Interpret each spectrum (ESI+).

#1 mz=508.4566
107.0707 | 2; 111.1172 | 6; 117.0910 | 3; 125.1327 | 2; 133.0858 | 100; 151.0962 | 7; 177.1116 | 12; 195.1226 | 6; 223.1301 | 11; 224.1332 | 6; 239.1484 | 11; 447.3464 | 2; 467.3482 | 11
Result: Low-mass fragments fit 133.0858 C6H13O3+, 111.1172 C8H15+. Commonly read as 133.0858 (polyethylene glycol unit), though other structures fit. No formula scored well. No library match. RT 467 s.

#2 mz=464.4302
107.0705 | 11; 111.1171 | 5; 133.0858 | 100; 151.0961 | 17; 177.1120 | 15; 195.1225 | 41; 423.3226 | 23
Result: Low-mass fragments fit 133.0858 C6H13O3+, 107.0705 C4H11O3+. Commonly read as 133.0858 (polyethylene glycol unit), though other structures fit. No formula scored well. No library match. RT 467 s.

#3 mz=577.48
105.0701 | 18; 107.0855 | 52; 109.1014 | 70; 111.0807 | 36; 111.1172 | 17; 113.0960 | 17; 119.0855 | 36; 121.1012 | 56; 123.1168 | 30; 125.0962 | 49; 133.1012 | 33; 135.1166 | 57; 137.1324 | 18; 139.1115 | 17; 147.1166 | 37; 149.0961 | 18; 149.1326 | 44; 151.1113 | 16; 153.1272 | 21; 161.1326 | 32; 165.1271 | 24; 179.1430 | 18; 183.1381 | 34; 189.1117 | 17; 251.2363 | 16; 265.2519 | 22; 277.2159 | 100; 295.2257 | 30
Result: Low-mass fragments fit 165.1271 C11H17O+, 161.1326 C12H17+, 153.1272 C10H17O+, 149.1326 C11H17+, 149.0961 C10H13O+, 147.1166 C11H15+, 139.1115 C9H15O+, 137.1324 C10H17+, 135.1166 C10H15+, 133.1012 C10H13+, 125.0962 C8H13O+, 123.1168 C9H15+, 119.0855 C9H11+, 113.0960 C7H13O+, 111.1172 C8H15+, 111.0807 C7H11O+, 109.1014 C8H13+, 107.0855 C8H11+, 105.0701 C8H9+. No formula scored well. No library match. RT 468 s.

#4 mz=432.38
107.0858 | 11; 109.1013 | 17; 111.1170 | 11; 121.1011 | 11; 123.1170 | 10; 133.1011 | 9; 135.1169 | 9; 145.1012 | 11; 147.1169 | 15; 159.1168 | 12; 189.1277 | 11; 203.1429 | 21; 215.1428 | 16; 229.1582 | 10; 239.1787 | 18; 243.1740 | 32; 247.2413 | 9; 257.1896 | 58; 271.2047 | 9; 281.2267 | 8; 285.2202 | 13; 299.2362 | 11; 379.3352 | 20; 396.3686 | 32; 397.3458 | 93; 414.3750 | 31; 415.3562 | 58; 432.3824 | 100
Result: Low-mass fragments fit 159.1168 C12H15+, 147.1169 C11H15+, 145.1012 C11H13+, 135.1169 C10H15+, 133.1011 C10H13+, 123.1170 C9H15+, 111.1170 C8H15+, 109.1013 C8H13+, 107.0858 C8H11+. No formula scored well. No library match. RT 468 s.

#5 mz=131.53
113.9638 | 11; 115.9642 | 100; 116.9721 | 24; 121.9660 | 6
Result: Likely inorganic or metal-containing ion. (p = 0.80). RT 469 s.

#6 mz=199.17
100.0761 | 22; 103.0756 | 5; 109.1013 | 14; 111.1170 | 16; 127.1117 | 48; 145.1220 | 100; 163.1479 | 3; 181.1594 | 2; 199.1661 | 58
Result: Low-mass fragments fit 145.1220 C8H17O2+, 127.1117 C8H15O+, 111.1170 C8H15+, 109.1013 C8H13+. No formula scored well. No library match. RT 469 s.

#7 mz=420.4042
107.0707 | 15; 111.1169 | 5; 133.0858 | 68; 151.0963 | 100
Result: Low-mass fragments fit 133.0858 C6H13O3+, 107.0707 C4H11O3+. Commonly read as 133.0858 (polyethylene glycol unit), though other structures fit. No formula scored well. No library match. RT 469 s.

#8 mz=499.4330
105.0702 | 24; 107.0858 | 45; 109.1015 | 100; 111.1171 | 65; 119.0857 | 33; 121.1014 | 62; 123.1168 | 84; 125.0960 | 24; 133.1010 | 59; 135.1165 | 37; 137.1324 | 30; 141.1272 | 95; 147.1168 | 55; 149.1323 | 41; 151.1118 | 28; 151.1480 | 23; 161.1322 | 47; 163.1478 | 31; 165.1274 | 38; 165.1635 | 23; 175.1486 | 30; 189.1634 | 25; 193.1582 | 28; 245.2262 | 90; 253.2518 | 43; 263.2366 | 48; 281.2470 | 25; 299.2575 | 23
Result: Low-mass fragments fit 165.1635 C12H21+, 165.1274 C11H17O+, 163.1478 C12H19+, 161.1322 C12H17+, 151.1480 C11H19+, 151.1118 C10H15O+, 149.1323 C11H17+, 147.1168 C11H15+, 141.1272 C9H17O+, 137.1324 C10H17+, 135.1165 C10H15+, 133.1010 C10H13+, 125.0960 C8H13O+, 123.1168 C9H15+, 119.0857 C9H11+, 111.1171 C8H15+, 109.1015 C8H13+, 107.0858 C8H11+, 105.0702 C8H9+. No formula scored well. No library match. RT 470 s.

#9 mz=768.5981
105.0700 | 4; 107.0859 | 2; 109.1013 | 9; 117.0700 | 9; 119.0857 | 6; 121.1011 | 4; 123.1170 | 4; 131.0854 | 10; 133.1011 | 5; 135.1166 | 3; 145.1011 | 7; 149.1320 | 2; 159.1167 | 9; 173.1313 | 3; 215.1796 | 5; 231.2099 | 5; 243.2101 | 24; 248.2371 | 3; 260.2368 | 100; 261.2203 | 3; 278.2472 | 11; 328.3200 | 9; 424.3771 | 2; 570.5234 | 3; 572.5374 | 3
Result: Low-mass fragments fit 159.1167 C12H15+, 145.1011 C11H13+, 133.1011 C10H13+, 131.0854 C10H11+, 119.0857 C9H11+, 117.0700 C9H9+, 109.1013 C8H13+. No formula scored well. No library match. RT 471 s.

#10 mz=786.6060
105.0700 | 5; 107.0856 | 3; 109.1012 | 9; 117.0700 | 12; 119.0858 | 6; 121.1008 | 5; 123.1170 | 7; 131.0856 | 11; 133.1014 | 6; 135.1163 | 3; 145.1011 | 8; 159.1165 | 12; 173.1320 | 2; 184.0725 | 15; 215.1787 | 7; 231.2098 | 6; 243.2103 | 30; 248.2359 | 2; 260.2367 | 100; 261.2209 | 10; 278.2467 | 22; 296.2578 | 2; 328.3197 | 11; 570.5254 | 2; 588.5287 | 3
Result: Low-mass fragments fit 159.1165 C12H15+, 145.1011 C11H13+, 133.1014 C10H13+, 131.0856 C10H11+, 123.1170 C9H15+, 119.0858 C9H11+, 117.0700 C9H9+, 109.1012 C8H13+, 105.0700 C8H9+. No formula scored well. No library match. RT 471 s.

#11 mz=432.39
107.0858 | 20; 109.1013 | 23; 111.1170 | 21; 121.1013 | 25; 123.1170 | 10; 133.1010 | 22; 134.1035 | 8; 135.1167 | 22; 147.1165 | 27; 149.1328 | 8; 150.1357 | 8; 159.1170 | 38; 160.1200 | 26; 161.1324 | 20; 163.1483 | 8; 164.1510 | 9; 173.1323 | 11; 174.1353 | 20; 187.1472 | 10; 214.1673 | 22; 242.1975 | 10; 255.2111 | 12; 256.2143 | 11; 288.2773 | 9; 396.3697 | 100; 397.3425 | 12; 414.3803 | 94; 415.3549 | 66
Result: Best ion formula, uncertain: C29H51O2+. The selected precursor is its M+1 isotope peak. (p = 0.57). RT 473 s.

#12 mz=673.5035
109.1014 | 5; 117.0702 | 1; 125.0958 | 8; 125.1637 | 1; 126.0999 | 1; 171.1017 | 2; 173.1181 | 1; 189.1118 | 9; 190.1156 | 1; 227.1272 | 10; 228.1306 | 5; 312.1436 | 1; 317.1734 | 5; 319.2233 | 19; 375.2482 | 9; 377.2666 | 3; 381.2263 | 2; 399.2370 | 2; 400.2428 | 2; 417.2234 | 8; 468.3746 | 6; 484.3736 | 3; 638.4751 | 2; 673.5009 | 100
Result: Low-mass fragments fit 171.1017 C9H15O3+, 125.0958 C8H13O+, 109.1014 C8H13+. No formula scored well. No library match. RT 474 s.

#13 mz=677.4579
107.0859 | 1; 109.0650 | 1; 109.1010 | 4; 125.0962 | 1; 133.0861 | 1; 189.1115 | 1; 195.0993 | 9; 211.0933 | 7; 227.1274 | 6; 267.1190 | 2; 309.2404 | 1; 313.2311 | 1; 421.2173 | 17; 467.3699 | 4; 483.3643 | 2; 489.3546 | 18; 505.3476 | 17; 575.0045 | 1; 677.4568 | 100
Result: Low-mass fragments fit 133.0861 C6H13O3+, 125.0962 C8H13O+, 109.1010 C8H13+. No formula scored well. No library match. RT 474 s.

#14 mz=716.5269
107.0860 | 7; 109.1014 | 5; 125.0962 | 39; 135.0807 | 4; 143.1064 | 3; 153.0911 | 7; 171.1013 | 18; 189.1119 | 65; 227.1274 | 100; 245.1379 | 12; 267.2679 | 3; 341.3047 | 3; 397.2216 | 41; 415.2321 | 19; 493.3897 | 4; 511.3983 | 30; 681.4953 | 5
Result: Low-mass fragments fit 171.1013 C9H15O3+, 125.0962 C8H13O+, 109.1014 C8H13+, 107.0860 C8H11+. No formula scored well. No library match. RT 475 s.

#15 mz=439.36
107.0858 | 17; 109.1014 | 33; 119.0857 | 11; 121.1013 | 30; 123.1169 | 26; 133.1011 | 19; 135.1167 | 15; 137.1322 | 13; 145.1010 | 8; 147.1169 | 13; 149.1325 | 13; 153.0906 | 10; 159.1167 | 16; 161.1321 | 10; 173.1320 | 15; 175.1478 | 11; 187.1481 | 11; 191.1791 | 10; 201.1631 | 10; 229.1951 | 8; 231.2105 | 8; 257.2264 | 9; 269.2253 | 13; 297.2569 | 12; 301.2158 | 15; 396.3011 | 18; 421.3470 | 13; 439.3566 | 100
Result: Low-mass fragments fit 173.1320 C13H17+, 161.1321 C12H17+, 159.1167 C12H15+, 149.1325 C11H17+, 147.1169 C11H15+, 145.1010 C11H13+, 137.1322 C10H17+, 135.1167 C10H15+, 133.1011 C10H13+, 123.1169 C9H15+, 119.0857 C9H11+, 109.1014 C8H13+, 107.0858 C8H11+. No formula scored well. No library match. RT 475 s.

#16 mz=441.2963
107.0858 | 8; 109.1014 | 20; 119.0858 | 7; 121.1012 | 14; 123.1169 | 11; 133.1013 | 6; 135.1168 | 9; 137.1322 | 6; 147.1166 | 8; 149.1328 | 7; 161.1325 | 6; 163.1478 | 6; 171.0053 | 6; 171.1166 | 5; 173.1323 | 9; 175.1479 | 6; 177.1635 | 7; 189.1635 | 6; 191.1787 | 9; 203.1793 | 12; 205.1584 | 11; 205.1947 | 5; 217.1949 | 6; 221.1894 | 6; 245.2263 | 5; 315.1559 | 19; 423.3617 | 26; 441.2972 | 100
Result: Low-mass fragments fit 173.1323 C13H17+, 171.1166 C13H15+, 163.1478 C12H19+, 161.1325 C12H17+, 149.1328 C11H17+, 147.1166 C11H15+, 137.1322 C10H17+, 135.1168 C10H15+, 133.1013 C10H13+, 123.1169 C9H15+, 119.0858 C9H11+, 109.1014 C8H13+, 107.0858 C8H11+. No formula scored well. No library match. RT 476 s.

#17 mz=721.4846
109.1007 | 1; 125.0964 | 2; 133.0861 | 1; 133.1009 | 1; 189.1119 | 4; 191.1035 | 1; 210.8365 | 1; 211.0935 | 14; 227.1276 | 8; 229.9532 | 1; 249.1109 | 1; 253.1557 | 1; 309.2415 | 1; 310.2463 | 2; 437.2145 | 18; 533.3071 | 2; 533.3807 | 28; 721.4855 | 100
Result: Low-mass fragments fit 125.0964 C8H13O+. No formula scored well. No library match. RT 476 s.

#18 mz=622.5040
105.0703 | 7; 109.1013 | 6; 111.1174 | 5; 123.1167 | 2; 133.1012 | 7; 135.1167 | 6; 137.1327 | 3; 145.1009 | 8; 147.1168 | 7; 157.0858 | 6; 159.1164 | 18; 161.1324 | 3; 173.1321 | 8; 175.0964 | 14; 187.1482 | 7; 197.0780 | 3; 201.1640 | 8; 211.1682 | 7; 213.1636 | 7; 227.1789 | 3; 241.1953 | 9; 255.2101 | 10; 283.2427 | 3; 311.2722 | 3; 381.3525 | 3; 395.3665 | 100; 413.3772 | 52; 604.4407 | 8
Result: Low-mass fragments fit 173.1321 C13H17+, 159.1164 C12H15+, 157.0858 C8H13O3+, 147.1168 C11H15+, 145.1009 C11H13+, 135.1167 C10H15+, 133.1012 C10H13+, 111.1174 C8H15+, 109.1013 C8H13+, 105.0703 C8H9+. No formula scored well. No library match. RT 476 s.

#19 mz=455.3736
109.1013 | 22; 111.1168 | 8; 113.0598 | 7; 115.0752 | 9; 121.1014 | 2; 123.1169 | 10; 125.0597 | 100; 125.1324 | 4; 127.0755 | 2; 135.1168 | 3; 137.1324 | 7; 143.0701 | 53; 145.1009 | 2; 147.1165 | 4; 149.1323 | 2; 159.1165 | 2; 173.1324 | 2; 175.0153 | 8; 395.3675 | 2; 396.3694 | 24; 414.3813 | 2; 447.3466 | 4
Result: Low-mass fragments fit 143.0701 C7H11O3+, 137.1324 C10H17+, 125.0597 C7H9O2+, 123.1169 C9H15+, 115.0752 C6H11O2+, 113.0598 C6H9O2+, 111.1168 C8H15+, 109.1013 C8H13+. No formula scored well. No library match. RT 478 s.

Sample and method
Listed for the study as a whole: Homo sapiens, Felis catus
MS platform: qExactive
Extract: 70% methanol swab extract
Method: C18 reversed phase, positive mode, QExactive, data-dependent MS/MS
Project: Fermentation Festival Samples GNPS
